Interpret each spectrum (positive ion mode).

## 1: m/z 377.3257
57.0704 (644, C4H9+), 63.9764 (25), 69.0701 (38), 71.0858 (485, C5H11+), 85.1011 (340, C6H13+), 89.0597 (999), 133.0857 (299), 147.9849 (32), 195.1228 (189, C8H19O5+)
Call: [M+H]+ of C21H44O5; a weak lead is 2-[2-[2-(2-tridecoxyethoxy)ethoxy]ethoxy]ethanol, CCCCCCCCCCCCCOCCOCCOCCOCCO or something close to it. Class: Organooxygen compounds. (p = 0.58). It comes off at 162 s.
Chance of each structure for C21H44O5 [M+H]+: 2-[2-[2-(2-tridecoxyethoxy)ethoxy]ethoxy]ethanol, CCCCCCCCCCCCCOCCOCCOCCOCCO 0.58; none of these 0.42

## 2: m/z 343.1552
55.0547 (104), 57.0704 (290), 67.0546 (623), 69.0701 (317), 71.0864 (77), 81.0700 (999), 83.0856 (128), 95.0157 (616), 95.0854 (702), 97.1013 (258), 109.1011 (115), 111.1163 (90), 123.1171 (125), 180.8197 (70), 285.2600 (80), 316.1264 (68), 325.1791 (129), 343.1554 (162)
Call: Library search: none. Ranked ion formulas (unconfirmed): C21H19N4O+ 0.30; C20H23O5+ 0.15. It comes off at 155 s.

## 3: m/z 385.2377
57.0705 (46, C4H9+), 92.0528 (176), 95.0856 (37, C7H11+), 169.8669 (40), 197.0811 (537, C10H13O4+), 263.3128 (40), 273.1097 (61), 290.9173 (45), 301.1793 (211, C19H25O3+ (C5H8O lost)), 329.1757 (304, C20H25O4+ (C4H8 lost)), 385.2379 (999, precursor)
Call: C24H33O4+; most likely C24H32O4 as [M+H]+. No structure assigned. (p = 0.74). It comes off at 169 s.

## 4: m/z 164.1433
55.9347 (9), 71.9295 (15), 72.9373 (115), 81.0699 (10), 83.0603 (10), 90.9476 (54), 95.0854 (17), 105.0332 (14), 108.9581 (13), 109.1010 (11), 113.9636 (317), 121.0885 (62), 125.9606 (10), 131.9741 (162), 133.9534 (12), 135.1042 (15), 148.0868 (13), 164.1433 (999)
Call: Reads as inorganic or metal-containing ion. (p = 0.80). It comes off at 157 s.

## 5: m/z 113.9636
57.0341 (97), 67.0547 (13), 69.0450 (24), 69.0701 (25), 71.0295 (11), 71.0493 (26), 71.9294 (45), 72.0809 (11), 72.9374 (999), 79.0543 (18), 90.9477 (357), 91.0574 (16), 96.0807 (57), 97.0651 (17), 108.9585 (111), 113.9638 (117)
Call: Probably not a sample metabolite as such: iron adduct ion, FeC2H4NO+. (p = 0.97). It comes off at 160 s.

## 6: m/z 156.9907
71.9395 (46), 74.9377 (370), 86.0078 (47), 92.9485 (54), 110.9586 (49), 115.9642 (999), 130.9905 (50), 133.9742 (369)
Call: Reads as inorganic or metal-containing ion. (p = 0.80). It comes off at 324 s.

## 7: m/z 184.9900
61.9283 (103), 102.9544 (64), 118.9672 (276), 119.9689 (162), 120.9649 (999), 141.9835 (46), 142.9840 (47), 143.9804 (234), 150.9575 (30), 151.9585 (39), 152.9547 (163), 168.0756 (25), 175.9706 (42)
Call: Reads as inorganic or metal-containing ion. (p = 0.80). It comes off at 254 s.

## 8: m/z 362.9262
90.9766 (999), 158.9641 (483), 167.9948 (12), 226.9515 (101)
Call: Probably not a sample metabolite as such: salt cluster ion, C5H5O10Na6+. (p = 0.94). It comes off at 350 s.

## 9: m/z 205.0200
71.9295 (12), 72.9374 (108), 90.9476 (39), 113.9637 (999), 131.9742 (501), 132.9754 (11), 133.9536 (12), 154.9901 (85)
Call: Reads as inorganic or metal-containing ion. (p = 0.80). It comes off at 160 s.

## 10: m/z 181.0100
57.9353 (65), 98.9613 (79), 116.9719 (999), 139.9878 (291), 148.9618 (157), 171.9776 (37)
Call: Reads as inorganic or metal-containing ion. (p = 0.80). It comes off at 207 s.

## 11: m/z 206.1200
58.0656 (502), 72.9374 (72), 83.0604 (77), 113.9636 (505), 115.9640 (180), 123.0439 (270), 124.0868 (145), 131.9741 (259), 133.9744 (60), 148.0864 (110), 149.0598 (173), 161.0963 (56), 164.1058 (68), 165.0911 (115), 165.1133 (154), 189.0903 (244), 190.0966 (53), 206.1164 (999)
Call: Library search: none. No formula scored well. It comes off at 349 s.

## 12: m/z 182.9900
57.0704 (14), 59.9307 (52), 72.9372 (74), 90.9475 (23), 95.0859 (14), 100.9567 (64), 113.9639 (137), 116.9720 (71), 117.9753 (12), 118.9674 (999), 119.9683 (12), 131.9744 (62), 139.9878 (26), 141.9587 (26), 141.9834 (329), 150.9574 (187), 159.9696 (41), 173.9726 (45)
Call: Reads as inorganic or metal-containing ion. (p = 0.80). It comes off at 163 s.

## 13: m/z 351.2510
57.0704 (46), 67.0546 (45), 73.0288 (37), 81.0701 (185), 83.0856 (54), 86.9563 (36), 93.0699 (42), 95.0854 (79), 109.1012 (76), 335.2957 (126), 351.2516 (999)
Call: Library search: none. No formula scored well. It comes off at 163 s.

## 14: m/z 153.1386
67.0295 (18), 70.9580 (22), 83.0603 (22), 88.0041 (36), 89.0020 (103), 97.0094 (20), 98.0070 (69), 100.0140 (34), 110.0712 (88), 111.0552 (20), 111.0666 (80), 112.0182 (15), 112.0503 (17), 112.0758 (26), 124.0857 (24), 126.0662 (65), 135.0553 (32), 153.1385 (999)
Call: Ion formula C9H17N2+; adduct and structure open. Another ion of the same compound would help confirm this. It comes off at 343 s.

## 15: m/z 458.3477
57.0703 (252, C4H9+), 71.0858 (407, C5H11+), 83.0857 (61, C6H11+), 85.1013 (270, C6H13+), 89.0598 (999), 93.0702 (62, C7H9+), 101.0240 (50, C4H5O3+), 121.0648 (678, C8H9O+), 133.0859 (587), 165.0909 (310, C10H13O2+), 177.1115 (49), 209.1165 (77, C12H17O3+), 247.2062 (85, C17H27O+), 291.2329 (105), 311.1600 (59), 315.1800 (591, C16H27O6+), 432.1887 (49), 441.3206 (73, C25H45O6+ (NH3 lost))
Call: [M+NH4]+ of C25H44O6; a weak lead is CCCCCCCCCc1ccc(OCCOCCOCCOCCOCCO)cc1 or something close to it. (p = 0.51). It comes off at 159 s.
Chance of each structure for C25H44O6 [M+NH4]+: CCCCCCC(C)(C)c1ccc(OCCOCCOCCOCCOCCO)cc1 0.28; CCCCCCCCCc1ccc(OCCOCCOCCOCCOCCO)cc1 0.14; none of these 0.58

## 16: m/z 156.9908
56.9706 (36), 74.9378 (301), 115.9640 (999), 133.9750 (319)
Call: Probably not a sample metabolite as such: nickel adduct ion, NiC4H7N2O+. (p = 0.84). It comes off at 262 s.

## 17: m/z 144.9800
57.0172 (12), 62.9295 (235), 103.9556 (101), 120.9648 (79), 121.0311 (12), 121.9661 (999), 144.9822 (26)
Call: Reads as inorganic or metal-containing ion. This scan alone may not settle the call. (p = 0.78). It comes off at 277 s.

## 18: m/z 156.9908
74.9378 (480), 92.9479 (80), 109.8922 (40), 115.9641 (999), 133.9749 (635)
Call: Reads as inorganic or metal-containing ion. (p = 0.80). It comes off at 197 s.

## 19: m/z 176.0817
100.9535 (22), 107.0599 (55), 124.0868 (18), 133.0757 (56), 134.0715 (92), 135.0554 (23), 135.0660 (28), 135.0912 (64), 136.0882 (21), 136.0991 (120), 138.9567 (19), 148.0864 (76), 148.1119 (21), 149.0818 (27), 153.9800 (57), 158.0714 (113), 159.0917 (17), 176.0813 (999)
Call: Ion formula C9H10N3O+; adduct and structure open. It comes off at 346 s.

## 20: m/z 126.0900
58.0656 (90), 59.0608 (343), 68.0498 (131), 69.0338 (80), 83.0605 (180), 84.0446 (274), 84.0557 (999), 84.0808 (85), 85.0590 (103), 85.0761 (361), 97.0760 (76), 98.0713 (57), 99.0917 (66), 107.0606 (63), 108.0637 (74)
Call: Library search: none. No formula scored well. It comes off at 348 s.

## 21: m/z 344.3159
79.0775 (29), 88.0758 (531, C4H10NO+), 95.0854 (43, C7H11+), 106.0863 (999, C4H12NO2+), 165.1060 (29), 241.9479 (31), 283.2628 (157, C18H35O2+ (C2H7NO lost)), 284.2663 (50), 344.3165 (35, precursor)
Call: [M+H]+ of C20H41NO3; probably N,N-bis(2-hydroxyethyl)hexadecanamide, CCCCCCCCCCCCCCCC(=O)N(CCO)CCO or a near isomer. (p = 0.78). It comes off at 161 s.
Chance of each structure for C20H41NO3 [M+H]+: N,N-bis(2-hydroxyethyl)hexadecanamide, CCCCCCCCCCCCCCCC(=O)N(CCO)CCO 0.78; none of these 0.22

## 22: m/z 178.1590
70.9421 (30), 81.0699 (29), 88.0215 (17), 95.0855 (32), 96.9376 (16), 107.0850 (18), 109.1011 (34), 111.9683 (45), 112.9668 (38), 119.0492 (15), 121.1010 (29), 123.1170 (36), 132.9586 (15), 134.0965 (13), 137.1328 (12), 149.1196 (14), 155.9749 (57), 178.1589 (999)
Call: Tentative composition C12H20N+. It comes off at 157 s.

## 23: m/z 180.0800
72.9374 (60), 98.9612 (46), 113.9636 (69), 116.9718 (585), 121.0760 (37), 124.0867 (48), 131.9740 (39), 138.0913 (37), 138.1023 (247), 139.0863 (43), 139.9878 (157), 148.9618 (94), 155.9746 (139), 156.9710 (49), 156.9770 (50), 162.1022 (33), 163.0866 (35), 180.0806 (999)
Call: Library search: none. No formula scored well. It comes off at 347 s.

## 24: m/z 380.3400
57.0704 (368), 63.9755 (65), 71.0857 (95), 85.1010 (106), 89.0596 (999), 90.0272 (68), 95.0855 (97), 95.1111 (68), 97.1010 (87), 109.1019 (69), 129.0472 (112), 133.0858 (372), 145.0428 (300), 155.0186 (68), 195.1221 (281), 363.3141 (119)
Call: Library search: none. No formula scored well. Neutral losses: NH3 to 363.3141. It comes off at 162 s.

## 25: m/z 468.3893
57.0704 (210, C4H9+), 59.0496 (54, C3H7O+), 62.8987 (52), 71.0857 (135, C5H11+), 85.1013 (192, C6H13+), 89.0597 (999), 133.0860 (572), 177.1123 (107), 242.1829 (52), 283.1744 (437, C12H27O7+), 364.0633 (60), 404.1455 (58), 425.8196 (59)
Call: [M+NH4]+ of C24H50O7; a weak lead is Hexaethylene glycol monododecyl ether, CCCCCCCCCCCCOCCOCCOCCOCCOCCOCCO or something close to it. (p = 0.54). It comes off at 158 s.
Chance of each structure for C24H50O7 [M+NH4]+: Hexaethylene glycol monododecyl ether, CCCCCCCCCCCCOCCOCCOCCOCCOCCOCCO 0.54; none of these 0.46

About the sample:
Instrument: Q Exactive
Run type: blank
Method: C18 positive mode Q Exactive
Title: ONR Primary - Human-Plasma
Repository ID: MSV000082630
